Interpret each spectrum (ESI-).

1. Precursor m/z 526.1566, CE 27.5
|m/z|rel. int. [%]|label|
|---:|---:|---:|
|59.0138|24.9|C2H3O2-|
|61.9883|27.7||
|71.0138|27.9|C3H3O2-|
|75.0087|61.9|C2H3O3-|
|87.0088|31.7|C3H3O3-|
|89.0245|18.3|C3H5O3-|
|115.0037|88.2|C4H3O4-|
|116.0506|47.0|C8H6N-|
|130.0874|51.7|C6H12NO2-|
|135.0300|31.4|C4H7O5-|
|158.0612|46.8|C10H8NO-|
|175.0247|100.0|C6H7O6-|
|209.0932|19.9||
|340.1882|25.7||
|408.1297|57.2|C16H24O12-•|
|465.2476|20.6||
|466.1335|14.3||
|482.2737|25.1||
Call: Best ion formula, uncertain: C23H28NO13-. (p = 0.81).

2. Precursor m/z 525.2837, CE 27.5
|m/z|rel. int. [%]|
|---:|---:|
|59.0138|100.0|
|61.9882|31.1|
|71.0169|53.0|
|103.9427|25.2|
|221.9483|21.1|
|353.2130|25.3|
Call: Best ion formula, uncertain: C24H46O10P-. Some main peaks are unassigned, so the spectrum may be mixed.

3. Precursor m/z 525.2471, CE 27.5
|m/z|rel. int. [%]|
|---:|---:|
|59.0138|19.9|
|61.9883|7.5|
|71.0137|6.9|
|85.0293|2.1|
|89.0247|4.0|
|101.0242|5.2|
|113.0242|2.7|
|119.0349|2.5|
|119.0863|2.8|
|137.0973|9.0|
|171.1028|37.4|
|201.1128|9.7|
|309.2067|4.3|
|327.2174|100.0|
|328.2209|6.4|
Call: Ion C24H42ClO10-, likely [M+Cl]- of C24H42O10; structure open.

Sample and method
Study organism: Lycium chinense
Instrument: Q Exactive
Data set: Reference metabolome of Lycium chinense, several tissues, redundant spectra removed
